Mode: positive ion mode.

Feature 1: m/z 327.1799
major: 207.1016 [C12H15O3+ (loss of C5H12O3)], 253.1070 [C13H17O5+ (loss of C4H10O)], 225.1121 [C12H17O4+ (loss of C5H10O2)], 235.0965, 309.1707 [C17H25O5+ (loss of H2O)]
minor: 327.1813 [precursor], 123.0806, 165.0910 [C10H13O2+ (loss of C7H14O4)], 211.1328 [C12H19O3+ (loss of C5H8O3)], 155.0702 [C8H11O3+ (loss of C9H16O3)]
What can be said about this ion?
Ion C17H27O6+, likely [M+H]+ of C17H26O6; structure open. It comes off at 7.8 min.

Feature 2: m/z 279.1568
major: 279.1573 [precursor]
minor: 205.1199 [C11H18NaO2+ (loss of C3H6O2)], 123.0807, 80.9485, 219.0572, 149.0234, 219.1367 [C12H20NaO2+ (loss of C2H4O2)], 261.1488, 123.0418 [C5H8NaO2+ (loss of C9H16O2)], 165.0892 [C8H14NaO2+ (loss of C6H10O2)]
Annotation?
Ion C14H24NaO4+, likely [M+Na]+ of C14H24O4; structure open. This ion alone may not settle the call. It comes off at 7.8 min.

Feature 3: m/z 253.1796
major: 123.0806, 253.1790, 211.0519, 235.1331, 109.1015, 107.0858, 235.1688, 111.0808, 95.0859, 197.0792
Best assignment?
Losses from the precursor: H2O to 235.1688. Fragments with one fitting formula: 111.0808 C7H11O+, 109.1015 C8H13+, 107.0858 C8H11+, 95.0859 C7H11+. Formula: undetermined. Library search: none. It comes off at 7.9 min.

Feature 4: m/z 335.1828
major: 335.1841 [precursor]
minor: 277.1411 [C14H22NaO4+ (loss of C3H6O)], 279.0842, 271.1207, 123.0805, 317.1726 [C17H26NaO4+ (loss of H2O)], 163.0733 [C8H12NaO2+ (loss of C9H16O3)], 181.0840 [C8H14NaO3+ (loss of C9H14O2)], 203.1039 [C11H16NaO2+ (loss of C6H12O3)], 179.0683 [C8H12NaO3+ (loss of C9H16O2)]
Identity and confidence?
Ion C17H28NaO5+, likely [M+Na]+ of C17H28O5; structure open. It comes off at 7.9 min.

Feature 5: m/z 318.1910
major: 99.0445 [C5H7O2+], 97.0653 [C6H9O+], 157.0860 [C8H13O3+ (loss of C7H15NO3)]
minor: 115.0757 [C6H11O2+], 237.1849, 113.0601 [C6H9O2+], 265.1797, 95.0861, 123.0805, 111.0807
Which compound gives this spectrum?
Ion C15H28NO6+, likely [M+NH4]+ of C15H24O6; structure open. It comes off at 7.9 min.

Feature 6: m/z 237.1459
major: 237.1463 [precursor]
minor: 179.1066, 123.0806, 137.0962, 159.1167 [C12H15+ (loss of H7NaO3)], 177.1276 [C12H17O+ (loss of H5NaO2)], 121.1014, 95.0860 [C7H11+ (loss of C5H11NaO3)], 109.1015 [C8H13+ (loss of C4H9NaO3)], 135.1170 [C10H15+ (loss of C2H7NaO3)]
Best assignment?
Best ion formula, uncertain: C12H22NaO3+. It comes off at 7.9 min.

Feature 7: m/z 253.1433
major: 197.0785, 211.0519, 123.0807, 253.1422 [precursor]
minor: 235.1327 [C14H19O3+ (loss of H2O)], 153.0912 [C9H13O2+ (loss of C5H8O2)], 111.0807 [C7H11O+ (loss of C7H10O3)], 195.1014 [C11H15O3+ (loss of C3H6O)], 193.1222 [C12H17O2+ (loss of C2H4O2)], 107.0858 [C8H11+ (loss of C6H10O4)]
Which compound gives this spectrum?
The ion is C14H21O4+. This scan alone may not settle the call. It comes off at 7.9 min.

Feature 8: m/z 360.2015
major: 97.0653 [C6H9O+], 99.0445 [C5H7O2+], 123.0806, 111.0808 [C7H11O+], 95.0860 [C7H11+], 269.1015, 109.1015 [C8H13+], 251.0913, 113.0600 [C6H9O2+], 165.0911 [C10H13O2+ (loss of C7H17NO5)]
Which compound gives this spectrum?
Ion C17H30NO7+, likely [M+NH4]+ of C17H26O7; structure open. It comes off at 7.9 min.

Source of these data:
MS platform: Q Exactive
Method: positive mode
Run type: blank
Data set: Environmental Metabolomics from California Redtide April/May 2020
